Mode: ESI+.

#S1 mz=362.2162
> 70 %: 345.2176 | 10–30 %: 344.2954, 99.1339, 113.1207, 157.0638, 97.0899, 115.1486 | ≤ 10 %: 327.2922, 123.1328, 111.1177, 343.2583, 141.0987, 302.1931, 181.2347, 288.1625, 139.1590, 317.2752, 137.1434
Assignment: Composition C17H32NO7+; not identified further. A better scan would help confirm this. Elutes at 5.9 min.

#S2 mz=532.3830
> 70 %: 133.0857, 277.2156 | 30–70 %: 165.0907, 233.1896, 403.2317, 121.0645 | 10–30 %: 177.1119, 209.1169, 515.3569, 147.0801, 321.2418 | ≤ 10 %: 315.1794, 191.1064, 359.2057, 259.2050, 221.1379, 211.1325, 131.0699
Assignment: [M+NH4]+ of C28H50O8, probably CC(C)(C)CC(C)(C)c1ccc(OCCOCCOCCOCCOCCOCCOCCO)cc1. Elutes at 6.0 min.
Fragment ions: 121.0645: C8H9O+; 147.0801: C10H11O+; 165.0907: C10H13O2+; 191.1064: C12H15O2+; 209.1169: C12H17O3+; 233.1896: C16H25O+ from *CCOc1ccc(C(C)(C)CC(C)(C)C)cc1; 259.2050: C18H27O+; 277.2156: C18H29O2+ from *CCOCCOc1ccc(C(C)(C)CC(C)(C)C)cc1; 315.1794: C16H27O6+; 359.2057: C18H31O7+; 403.2317: C20H35O8+ from *c1ccc(OCCOCCOCCOCCOCCOCCOCCO)cc1; 515.3569: C28H51O8+ (NH3 lost)
Ranked candidates for C28H50O8 [M+NH4]+: CC(C)(C)CC(C)(C)c1ccc(OCCOCCOCCOCCOCCOCCOCCO)cc1 (0.73); none of these (0.27)

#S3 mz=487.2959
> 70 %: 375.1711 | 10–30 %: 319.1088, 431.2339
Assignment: [M+H]+ of C29H43O4P; best candidate, uncertain: CC(C)(C)c1cc2c(c(C(C)(C)C)c1)OP(=O)(O)Oc1c(cc(C(C)(C)C)cc1C(C)(C)C)C2. Elutes at 6.0 min.
Fragment ions: 319.1088: C17H20O4P+; 375.1711: C21H28O4P+; 431.2339: C25H36O4P+ (C4H8 lost)
Ranked candidates for C29H43O4P [M+H]+: CC(C)(C)c1cc2c(c(C(C)(C)C)c1)OP(=O)(O)Oc1c(cc(C(C)(C)C)cc1C(C)(C)C)C2 (0.54); CC(C)(C)c1ccc2c(C(C)(C)C)c1Cc1c(C(C)(C)C)ccc(c1C(C)(C)C)OP(=O)(O)O2 (0.04); COP1(=O)Oc2c(cc(C(C)(C)C)cc2C(C)(C)C)-c2cc(C(C)(C)C)cc(C(C)(C)C)c2O1 (0.04); CC(C)(C)c1cc2c(c(C(C)(C)C)c1)Cc1c(cc(C(C)(C)C)cc1C(C)(C)C)OP(=O)(O)O2 (0.04); none of these (0.34)

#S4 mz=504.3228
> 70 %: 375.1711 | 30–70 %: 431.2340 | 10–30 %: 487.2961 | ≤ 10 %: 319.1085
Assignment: Best ion formula, uncertain: C29H47NO4P+. Elutes at 6.0 min.
Fragment ions: 319.1085: C17H20O4P+; 375.1711: C21H28O4P+; 431.2340: C25H36O4P+ (C4H11N lost); 487.2961: C29H44O4P+ (NH3 lost)
Ranked candidates for C29H43O4P [M+NH4]+: CC(C)(C)c1cc2c(c(C(C)(C)C)c1)OP(=O)(O)Oc1c(cc(C(C)(C)C)cc1C(C)(C)C)C2 (0.47); none of these (0.53)

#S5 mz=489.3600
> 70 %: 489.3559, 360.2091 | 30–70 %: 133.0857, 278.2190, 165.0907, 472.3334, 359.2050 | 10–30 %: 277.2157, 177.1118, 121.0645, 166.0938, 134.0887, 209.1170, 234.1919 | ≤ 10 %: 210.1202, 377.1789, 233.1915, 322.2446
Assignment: Composition C26H50NO7+; not identified further. The selected precursor is its M+1 isotope peak. Elutes at 6.2 min.

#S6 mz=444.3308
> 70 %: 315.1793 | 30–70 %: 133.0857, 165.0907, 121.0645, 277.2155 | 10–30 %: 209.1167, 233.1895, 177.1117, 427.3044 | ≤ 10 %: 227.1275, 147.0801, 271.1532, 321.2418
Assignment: [M+NH4]+ of C24H42O6, probably CC(C)(C)CC(C)(C)c1ccc(OCCOCCOCCOCCOCCO)cc1. Class: Benzene and substituted derivatives. Elutes at 6.2 min.
Fragment ions: 121.0645: C8H9O+; 147.0801: C10H11O+; 165.0907: C10H13O2+; 209.1167: C12H17O3+; 227.1275: C12H19O4+; 233.1895: C16H25O+ from *CCOc1ccc(C(C)(C)CC(C)(C)C)cc1; 271.1532: C14H23O5+; 315.1793: C16H27O6+ from *c1ccc(OCCOCCOCCOCCOCCO)cc1; 427.3044: C24H43O6+ (NH3 lost)
Ranked candidates for C24H42O6 [M+NH4]+: CC(C)(C)CC(C)(C)c1ccc(OCCOCCOCCOCCOCCO)cc1 (0.74); none of these (0.26)

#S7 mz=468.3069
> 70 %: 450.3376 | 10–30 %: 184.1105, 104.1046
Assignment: Composition C22H47NO7P+; not identified further. Much of the strong signal is not assigned to this ion. Elutes at 6.2 min.

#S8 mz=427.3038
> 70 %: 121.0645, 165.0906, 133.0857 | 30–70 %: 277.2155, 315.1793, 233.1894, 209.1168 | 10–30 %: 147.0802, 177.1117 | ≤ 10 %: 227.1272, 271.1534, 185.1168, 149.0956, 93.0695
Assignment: [M+H]+ of C24H42O6; best candidate, uncertain: CC(C)(C)CC(C)(C)c1ccc(OCCOCCOCCOCCOCCO)cc1. Class: Benzene and substituted derivatives. Elutes at 6.2 min.
Fragment ions: 121.0645: C8H9O+; 147.0802: C10H11O+; 149.0956: C10H13O+; 165.0906: C10H13O2+; 185.1168: C10H17O3+; 209.1168: C12H17O3+; 227.1272: C12H19O4+; 233.1894: C16H25O+; 271.1534: C14H23O5+; 277.2155: C18H29O2+; 315.1793: C16H27O6+
Ranked candidates for C24H42O6 [M+H]+: CC(C)(C)CC(C)(C)c1ccc(OCCOCCOCCOCCOCCO)cc1 (0.69); CCCCCC(C)(C)c1ccc(OCCOCCOCCOCCOCCO)cc1 (0.04); none of these (0.27)

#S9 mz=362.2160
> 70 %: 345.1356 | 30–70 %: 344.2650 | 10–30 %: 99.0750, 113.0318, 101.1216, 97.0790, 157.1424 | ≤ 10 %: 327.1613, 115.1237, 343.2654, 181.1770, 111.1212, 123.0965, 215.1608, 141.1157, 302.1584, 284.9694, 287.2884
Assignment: Composition C17H32NO7+; not identified further. A better scan would help confirm this. Elutes at 6.3 min.

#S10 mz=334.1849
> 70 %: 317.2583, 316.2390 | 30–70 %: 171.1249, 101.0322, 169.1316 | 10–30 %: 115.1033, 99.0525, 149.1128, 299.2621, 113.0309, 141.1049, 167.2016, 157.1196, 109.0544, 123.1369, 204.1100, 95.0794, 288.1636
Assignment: Composition C15H28NO7+; not identified further. A better scan would help confirm this. Elutes at 6.3 min.

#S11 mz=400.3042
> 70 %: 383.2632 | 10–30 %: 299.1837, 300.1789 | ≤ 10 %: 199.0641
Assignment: Composition C22H42NO5+; not identified further. A better scan would help confirm this. Elutes at 6.3 min.

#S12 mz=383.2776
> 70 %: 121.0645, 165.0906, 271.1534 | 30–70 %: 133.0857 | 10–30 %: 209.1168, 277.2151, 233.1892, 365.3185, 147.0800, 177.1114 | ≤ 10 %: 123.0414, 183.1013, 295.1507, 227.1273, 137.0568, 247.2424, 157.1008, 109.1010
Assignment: [M+H]+ of C22H38O5, probably Triton X-45(n=4), CC(C)(C)CC(C)(C)c1ccc(OCCOCCOCCOCCO)cc1. Elutes at 6.4 min.
Fragment ions: 109.1010: C8H13+; 121.0645: C8H9O+; 147.0800: C10H11O+; 157.1008: C12H13+; 165.0906: C10H13O2+; 183.1013: C10H15O3+; 209.1168: C12H17O3+; 227.1273: C12H19O4+; 233.1892: C16H25O+ from *CCOc1ccc(C(C)(C)CC(C)(C)C)cc1; 247.2424: C18H31+; 271.1534: C14H23O5+ from *c1ccc(OCCOCCOCCOCCO)cc1; 277.2151: C18H29O2+ from *CCOCCOc1ccc(C(C)(C)CC(C)(C)C)cc1
Ranked candidates for C22H38O5 [M+H]+: Triton X-45(n=4), CC(C)(C)CC(C)(C)c1ccc(OCCOCCOCCOCCO)cc1 (0.74); none of these (0.26)

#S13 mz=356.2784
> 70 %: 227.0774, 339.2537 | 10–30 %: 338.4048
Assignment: Best ion formula, uncertain: C20H38NO4+. A better scan would help confirm this. Much of the strong signal is not assigned to this ion. Elutes at 6.5 min.

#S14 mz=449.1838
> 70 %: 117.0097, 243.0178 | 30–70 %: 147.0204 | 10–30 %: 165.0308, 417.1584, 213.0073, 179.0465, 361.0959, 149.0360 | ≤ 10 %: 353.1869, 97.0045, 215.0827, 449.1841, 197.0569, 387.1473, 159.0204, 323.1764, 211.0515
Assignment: Best ion formula, uncertain: C20H35O7P2+. Elutes at 6.5 min.
Fragment ions: 97.0045: CH6O3P+; 147.0204: C5H8O3P+; 149.0360: C5H10O3P+; 159.0204: C6H8O3P+; 165.0308: C5H10O4P+; 179.0465: C6H12O4P+; 211.0515: C10H12O3P+; 213.0073: C5H11O5P2+; 215.0827: C10H16O3P+; 243.0178: C6H13O6P2+; 323.1764: C18H28O3P+; 353.1869: C19H30O4P+ (CH5O3P lost); 361.0959: C15H23O6P2+ (C5H12O lost); 387.1473: C18H29O5P2+ (C2H6O2 lost); 417.1584: C19H31O6P2+ (CH4O lost); 449.1841: precursor

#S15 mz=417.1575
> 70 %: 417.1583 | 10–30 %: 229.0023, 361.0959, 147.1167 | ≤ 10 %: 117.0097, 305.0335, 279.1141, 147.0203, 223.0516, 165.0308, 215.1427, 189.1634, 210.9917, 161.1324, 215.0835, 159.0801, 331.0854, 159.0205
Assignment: [M+H]+ of C19H30O6P2; a weak lead is CC(C)(C)c1ccc(OP2OCC3(COP(O)OC3)CO2)c(C(C)(C)C)c1 or something close to it. Elutes at 6.5 min.
Fragment ions: 147.0203: C5H8O3P+; 147.1167: C11H15+; 159.0205: C6H8O3P+; 159.0801: C11H11O+; 161.1324: C12H17+; 189.1634: C14H21+; 210.9917: C5H9O5P2+; 215.0835: C10H16O3P+; 215.1427: C15H19O+; 223.0516: C11H12O3P+; 229.0023: C5H11O6P2+; 279.1141: C15H20O3P+; 305.0335: C11H15O6P2+; 331.0854: C14H21O5P2+ (C5H10O lost); 361.0959: C15H23O6P2+ (C4H8 lost); 417.1583: precursor
Ranked candidates for C19H30O6P2 [M+H]+: CC(C)(C)c1ccc(OP2OCC3(COP(O)OC3)CO2)c(C(C)(C)C)c1 (0.35); none of these (0.65)

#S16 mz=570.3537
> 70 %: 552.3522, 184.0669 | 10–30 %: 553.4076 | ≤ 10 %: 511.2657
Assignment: Composition C30H53NO7P+; not identified further. Much of the strong signal is not assigned to this ion. Elutes at 6.8 min.

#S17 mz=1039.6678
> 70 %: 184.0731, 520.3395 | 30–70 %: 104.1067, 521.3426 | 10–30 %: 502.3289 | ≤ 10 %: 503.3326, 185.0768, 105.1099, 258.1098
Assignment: Best ion formula, uncertain: C52H101N2O14P2+. Elutes at 6.9 min.
Fragment ions: 104.1067: C5H14NO+; 184.0731: C5H15NO4P+

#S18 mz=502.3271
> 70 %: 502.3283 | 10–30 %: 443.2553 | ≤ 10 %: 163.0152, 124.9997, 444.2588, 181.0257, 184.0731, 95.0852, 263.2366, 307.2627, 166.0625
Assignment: Likely the lipid LPC O-18:4 (C26H48NO6P, [M+H]+). Elutes at 6.9 min.
Fragment ions: 95.0852: C7H11+; 124.9997: C2H6O4P+; 163.0152: C5H8O4P+; 181.0257: C5H10O5P+; 184.0731: C5H15NO4P+; 263.2366: C18H31O+; 443.2553: C23H40O6P+ (C3H9N lost); 502.3283: precursor

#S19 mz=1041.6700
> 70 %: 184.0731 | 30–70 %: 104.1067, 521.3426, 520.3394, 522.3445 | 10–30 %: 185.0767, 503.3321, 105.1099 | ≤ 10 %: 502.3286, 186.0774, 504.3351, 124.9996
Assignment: Best ion formula, uncertain: C52H101N2O14P2+. The selected precursor is its M+2 isotope peak. Elutes at 6.9 min.

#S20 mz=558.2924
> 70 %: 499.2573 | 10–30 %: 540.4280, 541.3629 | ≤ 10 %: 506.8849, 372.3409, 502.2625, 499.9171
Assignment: Ranked ion formulas (unconfirmed): C24H48NO11S+ 0.20. Elutes at 7.0 min.

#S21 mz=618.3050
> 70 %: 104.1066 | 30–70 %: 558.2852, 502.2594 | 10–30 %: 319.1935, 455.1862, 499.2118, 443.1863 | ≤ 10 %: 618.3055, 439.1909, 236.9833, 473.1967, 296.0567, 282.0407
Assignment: Neutral losses: C2H4O2 to 558.2852. Fragments with one fitting formula: 104.1066 C5H14NO+. Elutes at 7.0 min.

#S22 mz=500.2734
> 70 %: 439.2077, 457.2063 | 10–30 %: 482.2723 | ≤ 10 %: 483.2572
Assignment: [M+Na]+ of LPE 18:2, C23H44NO7P. A better scan would help confirm this. Elutes at 7.1 min.

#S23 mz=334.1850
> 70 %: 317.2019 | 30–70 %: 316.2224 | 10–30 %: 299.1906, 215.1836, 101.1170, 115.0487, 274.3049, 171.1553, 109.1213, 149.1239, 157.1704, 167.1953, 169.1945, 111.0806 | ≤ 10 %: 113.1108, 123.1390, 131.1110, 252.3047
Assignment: Best ion formula, uncertain: C15H28NO7+. A better scan would help confirm this. Elutes at 7.1 min.

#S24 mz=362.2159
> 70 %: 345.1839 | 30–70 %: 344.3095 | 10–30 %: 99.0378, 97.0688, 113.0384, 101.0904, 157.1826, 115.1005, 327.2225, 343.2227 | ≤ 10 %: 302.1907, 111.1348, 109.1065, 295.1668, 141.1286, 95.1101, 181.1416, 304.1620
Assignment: Composition C17H32NO7+; not identified further. A better scan would help confirm this. Elutes at 7.2 min.

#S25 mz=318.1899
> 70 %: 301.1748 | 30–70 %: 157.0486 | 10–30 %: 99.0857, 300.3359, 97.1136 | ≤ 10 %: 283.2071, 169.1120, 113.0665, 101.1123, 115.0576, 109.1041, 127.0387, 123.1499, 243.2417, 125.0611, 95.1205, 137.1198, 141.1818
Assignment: Composition C15H28NO6+; not identified further. A better scan would help confirm this. Much of the strong signal is not assigned to this ion. Elutes at 7.2 min.

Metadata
Source: Homo sapiens
Instrument: LTQ Velos ETD
Preparation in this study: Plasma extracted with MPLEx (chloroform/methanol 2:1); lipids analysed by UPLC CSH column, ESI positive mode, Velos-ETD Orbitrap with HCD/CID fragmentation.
Material: blood plasma
Method: LC-MS/MS lipidomics, positive mode
Title: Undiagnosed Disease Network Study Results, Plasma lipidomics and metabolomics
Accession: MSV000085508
